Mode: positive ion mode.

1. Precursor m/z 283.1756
- [59.0553]=26
- [65.0745]=28
- [65.0776]=25
- [74.0444]=27
- [77.0688]=29
- [89.0598]=999 [C4H9O2+]
- [133.0866]=527 [C6H13O3+]
- [150.0078]=30
- [162.8783]=34
- [177.1124]=88 [C8H17O4+]
- [237.1641]=30
ID: Likely Hexaethylene glycol, OCCOCCOCCOCCOCCOCCO (C12H26O7, [M+H]+). Likely class: Organooxygen compounds. It comes off at 3.2 min.
Candidates for C12H26O7 [M+H]+, with the chance of each: Hexaethylene glycol, OCCOCCOCCOCCOCCOCCO, p=0.82 | other, p=0.18

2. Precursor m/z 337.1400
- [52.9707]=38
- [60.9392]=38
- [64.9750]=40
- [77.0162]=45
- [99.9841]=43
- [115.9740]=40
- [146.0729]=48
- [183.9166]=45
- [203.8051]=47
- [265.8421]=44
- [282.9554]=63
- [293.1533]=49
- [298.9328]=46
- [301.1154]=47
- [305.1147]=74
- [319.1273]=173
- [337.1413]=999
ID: Ion formula probably C16H21N2O6+. This spectrum alone may not be enough to confirm it. It comes off at 3.3 min.

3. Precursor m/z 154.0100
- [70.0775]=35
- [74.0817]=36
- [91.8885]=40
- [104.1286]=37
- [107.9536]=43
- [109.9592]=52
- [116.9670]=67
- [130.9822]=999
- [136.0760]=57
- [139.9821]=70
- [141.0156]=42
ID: Reads as inorganic or metal-containing ion. It comes off at 3.3 min.

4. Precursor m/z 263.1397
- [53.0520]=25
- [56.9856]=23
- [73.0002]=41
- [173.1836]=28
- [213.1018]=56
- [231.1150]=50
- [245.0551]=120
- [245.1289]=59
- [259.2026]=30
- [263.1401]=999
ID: Ion formula probably C14H19N2O3+. This spectrum alone may not be enough to confirm it. It comes off at 3.4 min.

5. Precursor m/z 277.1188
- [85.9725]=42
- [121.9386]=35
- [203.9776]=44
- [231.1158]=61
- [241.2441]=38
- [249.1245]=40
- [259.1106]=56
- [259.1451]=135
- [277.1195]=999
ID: Ion formula probably C14H17N2O4+. This spectrum alone may not be enough to confirm it. It comes off at 3.4 min.

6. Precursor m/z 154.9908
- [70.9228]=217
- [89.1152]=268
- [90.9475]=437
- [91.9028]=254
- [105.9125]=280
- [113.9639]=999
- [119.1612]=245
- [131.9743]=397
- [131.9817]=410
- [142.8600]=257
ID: Reads as inorganic or metal-containing ion. It comes off at 3.4 min.

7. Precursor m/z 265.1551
- [75.0852]=37
- [81.0440]=45 [C4H5N2+]
- [91.9276]=34
- [127.1080]=34
- [172.8132]=38
- [191.9635]=42
- [205.0597]=42
- [231.9738]=35
- [247.1097]=38
- [247.1455]=327 [C14H19N2O2+ (H2O lost)]
- [265.1560]=999 [C14H21N2O3+ (precursor)]
ID: Ion formula probably C14H21N2O3+. It comes off at 3.5 min.

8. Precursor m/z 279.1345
- [55.9768]=56
- [59.9819]=52
- [62.0806]=50
- [71.0487]=55 [C4H7O+]
- [147.0921]=510 [C9H11N2+]
- [171.2124]=76
- [203.1178]=75 [C12H15N2O+ (C2H4O3 lost)]
- [247.1096]=472
- [260.2451]=66
- [261.1243]=150 [C14H17N2O3+ (H2O lost)]
- [279.1356]=999 [C14H19N2O4+ (precursor)]
ID: Tentatively alpha-ribazole, Cc1cc2ncn(C3OC(CO)C(O)C3O)c2cc1C (C14H18N2O4, [M+H]+). Likely class: Nucleoside and nucleotide analogues. It comes off at 3.6 min.
Candidates for C14H18N2O4 [M+H]+, with the chance of each: alpha-ribazole, Cc1cc2ncn(C3OC(CO)C(O)C3O)c2cc1C, p=0.66 | other, p=0.34

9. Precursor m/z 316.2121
- [61.0855]=13
- [68.9991]=13
- [81.0695]=23
- [84.0805]=15
- [96.8596]=14
- [102.0915]=999 [C5H12NO+]
- [111.0029]=13
- [115.0387]=40
- [123.1171]=309 [C9H15+]
- [128.1067]=33
- [140.9191]=13
- [150.0749]=15
- [170.0635]=14
- [174.1080]=14
- [184.1691]=36
- [238.0770]=14
- [247.0556]=15
- [316.2144]=596 [C16H30NO5+ (precursor)]
ID: C16H30NO5+; most likely C16H29NO5 as [M+H]+. No structure assigned. Likely class: Fatty Acyls. It comes off at 3.7 min.
Candidates for C16H29NO5 [M+H]+, with the chance of each: COC(=O)CCC(=O)OCCN1C(C)(C)CC(O)CC1(C)C, p=0.11 | CC1(C)CC(OC(=O)CCCC(=O)O)CC(C)(C)N1CCO (in silico), p=0.03 | COC(=O)CCC(=O)OC1CC(C)(C)N(CCO)C(C)(C)C1 (in silico), p=0.03 | other, p=0.83

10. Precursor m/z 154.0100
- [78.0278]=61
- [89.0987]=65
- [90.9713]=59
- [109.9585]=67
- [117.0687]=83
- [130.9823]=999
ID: Reads as inorganic or metal-containing ion. It comes off at 3.8 min.

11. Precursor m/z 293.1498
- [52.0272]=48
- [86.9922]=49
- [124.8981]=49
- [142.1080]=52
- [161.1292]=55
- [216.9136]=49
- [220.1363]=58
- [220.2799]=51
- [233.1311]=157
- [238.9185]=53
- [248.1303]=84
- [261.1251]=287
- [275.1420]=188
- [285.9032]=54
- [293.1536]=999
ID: Precursor loses CH4O to 261.1251. Small ions: 161.1292 C7H17N2O2+. No formula scored well. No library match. It comes off at 3.8 min.

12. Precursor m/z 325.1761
- [84.9333]=9
- [96.0422]=10
- [96.9962]=9
- [110.8814]=9
- [124.0748]=10
- [140.0617]=10
- [195.0453]=11
- [203.8522]=9
- [246.2156]=10
- [251.1394]=67 [C13H19N2O3+ (C3H6O2 lost)]
- [266.1631]=147 [C14H22N2O3+•]
- [289.1573]=12
- [307.1302]=26
- [307.1672]=14 [C16H23N2O4+ (H2O lost)]
- [310.1536]=185 [C15H22N2O5+•]
- [325.1769]=999 [C16H25N2O5+ (precursor)]
ID: Ion formula probably C16H25N2O5+. This spectrum alone may not be enough to confirm it. It comes off at 3.8 min.

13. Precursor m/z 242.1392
- [67.0844]=12
- [80.0492]=12
- [84.9622]=12
- [88.0395]=55 [C3H6NO2+]
- [95.0851]=42 [C7H11+]
- [104.8507]=13
- [122.0967]=595 [C8H12N+]
- [123.0801]=34
- [126.0541]=23
- [138.1273]=14
- [140.0698]=32
- [143.9927]=14
- [150.0916]=65 [C9H12NO+ (C3H8O3 lost)]
- [166.8738]=12
- [168.1026]=81 [C9H14NO2+ (C3H6O2 lost)]
- [182.1182]=999 [C10H16NO2+ (C2H4O2 lost)]
- [210.1138]=53 [C11H16NO3+ (CH4O lost)]
- [242.1393]=571 [C12H20NO4+ (precursor)]
ID: Tentatively C=C(C)C1CNC(C(=O)OC)C1CC(=O)OC (C12H19NO4, [M+H]+). Likely class: Carboxylic acids and derivatives. It comes off at 3.9 min.
Candidates for C12H19NO4 [M+H]+, with the chance of each: C=C(C)C1CNC(C(=O)OC)C1CC(=O)OC, p=0.62 | other, p=0.38

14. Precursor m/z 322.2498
- [59.9288]=8
- [89.9083]=9
- [96.0805]=37 [C6H10N+]
- [113.1074]=43 [C6H13N2+]
- [114.0916]=118 [C6H12NO+]
- [119.9020]=9
- [208.1831]=24
- [209.1656]=661 [C12H21N2O+]
- [210.1479]=9
- [226.1919]=100 [C12H24N3O+ (C6H8O lost)]
- [236.2198]=9
- [248.0623]=8
- [284.1222]=9
- [293.9314]=13
- [304.1234]=10
- [307.6735]=9
- [308.9765]=10
- [322.2499]=999 [C18H32N3O2+ (precursor)]
ID: Ion formula probably C18H32N3O2+. It comes off at 3.9 min.

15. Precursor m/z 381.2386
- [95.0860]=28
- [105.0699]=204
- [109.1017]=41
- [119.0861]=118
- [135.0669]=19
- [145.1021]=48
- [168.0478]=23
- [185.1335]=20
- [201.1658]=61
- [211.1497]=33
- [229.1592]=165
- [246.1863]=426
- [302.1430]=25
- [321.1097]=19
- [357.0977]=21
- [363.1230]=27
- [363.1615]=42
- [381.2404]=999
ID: Small ions: 145.1021 C11H13+, 119.0861 C9H11+, 109.1017 C8H13+, 105.0699 C8H9+, 95.0860 C7H11+. Candidate ion formulas, none certain: C20H33N2O5+ 0.50. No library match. It comes off at 4.0 min.

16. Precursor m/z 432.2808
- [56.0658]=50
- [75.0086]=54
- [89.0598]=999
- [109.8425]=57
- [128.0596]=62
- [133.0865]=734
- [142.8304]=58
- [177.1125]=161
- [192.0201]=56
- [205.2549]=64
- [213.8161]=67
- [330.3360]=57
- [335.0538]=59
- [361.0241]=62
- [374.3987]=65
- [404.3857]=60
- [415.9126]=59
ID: Small ions: 133.0865 C6H13O3+, 89.0598 C4H9O2+, 75.0086 C2H3O3+. No formula scored well. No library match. It comes off at 4.0 min.

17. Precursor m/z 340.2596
- [84.0005]=53
- [114.0911]=86 [C6H12NO+]
- [121.9837]=55
- [135.9208]=63
- [137.0611]=54 [C8H9O2+]
- [152.9884]=53
- [186.9750]=55
- [203.9349]=56
- [208.1206]=61
- [209.1661]=210 [C12H21N2O+]
- [226.1932]=57
- [227.1757]=278 [C12H23N2O2+]
- [240.1200]=64
- [322.1339]=85
- [322.2496]=947 [C18H32N3O2+ (H2O lost)]
- [322.9874]=88
- [335.2941]=55
- [340.2617]=999 [C18H34N3O3+ (precursor)]
ID: Ion formula probably C18H34N3O3+. Another ion of the same compound would help confirm this. It comes off at 4.0 min.

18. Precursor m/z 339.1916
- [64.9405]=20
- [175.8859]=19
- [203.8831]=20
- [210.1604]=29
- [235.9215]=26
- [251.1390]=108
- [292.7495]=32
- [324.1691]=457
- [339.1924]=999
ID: Candidate ion formulas, none certain: C17H27N2O5+ 0.15. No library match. It comes off at 4.4 min.

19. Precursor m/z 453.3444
- [96.0812]=11
- [114.0915]=75 [C6H12NO+]
- [208.1823]=9
- [209.1657]=122 [C12H21N2O+]
- [210.1500]=11
- [226.1922]=68 [C12H24N3O+]
- [227.1764]=49 [C12H23N2O2+]
- [228.1603]=101 [C12H22NO3+]
- [321.2659]=17
- [322.2500]=317 [C18H32N3O2+]
- [339.2761]=51 [C18H35N4O2+]
- [340.2603]=115 [C18H34N3O3+]
- [435.3346]=896 [C24H43N4O3+ (H2O lost)]
- [453.3452]=999 [C24H45N4O4+ (precursor)]
ID: Tentatively O=C1CCCCCNC(=O)CCCCCNC(=O)CCCCCNC(=O)CCCCCN1 (C24H44N4O4, [M+H]+). Likely class: Lactams. It comes off at 4.5 min.
Candidates for C24H44N4O4 [M+H]+, with the chance of each: O=C1CCCCCNC(=O)CCCCCNC(=O)CCCCCNC(=O)CCCCCN1, p=0.64 | other, p=0.36

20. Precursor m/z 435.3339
- [57.9510]=9
- [96.0812]=19
- [113.1079]=25
- [114.0916]=279 [C6H12NO+]
- [139.8870]=10
- [145.1358]=9
- [208.1819]=29
- [209.1657]=329 [C12H21N2O+]
- [210.1510]=16
- [226.1923]=185 [C12H24N3O+]
- [228.1608]=16
- [258.1639]=10
- [321.2649]=41 [C18H33N4O+]
- [322.2499]=742 [C18H32N3O2+]
- [339.2767]=113 [C18H35N4O2+ (C6H8O lost)]
- [375.1532]=15
- [417.3246]=15
- [435.3344]=999 [C24H43N4O3+ (precursor)]
ID: Ion formula probably C24H43N4O3+. It comes off at 4.5 min.

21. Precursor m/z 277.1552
- [65.0588]=42
- [120.0809]=440 [C8H10N+]
- [130.0865]=999 [C6H12NO2+]
- [196.8195]=44
- [232.1340]=39
- [241.7859]=44
- [277.1554]=228 [C15H21N2O3+ (precursor)]
ID: C15H21N2O3+; most likely C15H20N2O3 as [M+H]+. No structure assigned. Likely class: Carboxylic acids and derivatives. It comes off at 4.6 min.

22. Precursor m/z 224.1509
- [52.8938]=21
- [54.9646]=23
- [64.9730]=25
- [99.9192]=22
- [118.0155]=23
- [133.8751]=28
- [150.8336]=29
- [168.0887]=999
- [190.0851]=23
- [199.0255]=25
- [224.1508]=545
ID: Precursor loses C4H8 to 168.0887. No formula scored well. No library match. It comes off at 4.7 min.

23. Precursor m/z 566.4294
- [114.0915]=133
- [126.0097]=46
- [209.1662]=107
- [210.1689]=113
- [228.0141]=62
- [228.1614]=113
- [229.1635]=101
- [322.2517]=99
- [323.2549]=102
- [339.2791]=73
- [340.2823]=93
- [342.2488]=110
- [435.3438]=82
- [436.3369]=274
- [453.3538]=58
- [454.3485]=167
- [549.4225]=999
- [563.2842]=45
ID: Ion formula probably C30H56N5O5+. A better scan would help confirm this. It comes off at 4.9 min.

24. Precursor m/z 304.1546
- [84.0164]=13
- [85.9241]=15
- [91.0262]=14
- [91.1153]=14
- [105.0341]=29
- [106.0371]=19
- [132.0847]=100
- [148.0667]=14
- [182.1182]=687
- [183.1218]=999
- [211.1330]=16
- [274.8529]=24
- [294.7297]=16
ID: Tentatively Cocaine, COC(=O)C1C(OC(=O)c2ccccc2)CC2CCC1N2C (C17H21NO4, [M+H]+). Much of the strong signal is not assigned to this ion. It comes off at 5.3 min.

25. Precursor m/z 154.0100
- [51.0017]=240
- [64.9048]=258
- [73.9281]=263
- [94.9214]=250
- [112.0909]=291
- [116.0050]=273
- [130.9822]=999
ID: Reads as inorganic or metal-containing ion. It comes off at 5.6 min.

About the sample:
Listed for the study as a whole: Synechococcus, environmental samples
Instrument: LTQ Orbitrap Elite
Preparation in this study: Solid-phase extraction (PPL) of dissolved organic matter; LC-MS/MS on LTQ Orbitrap Elite in positive mode.
Method: LTQ Orbitrap Elite, positive mode, MS2
Material: algal extract
Study: DOM Interlab-LC-MS 2021 Lab 04
Tags: DOM
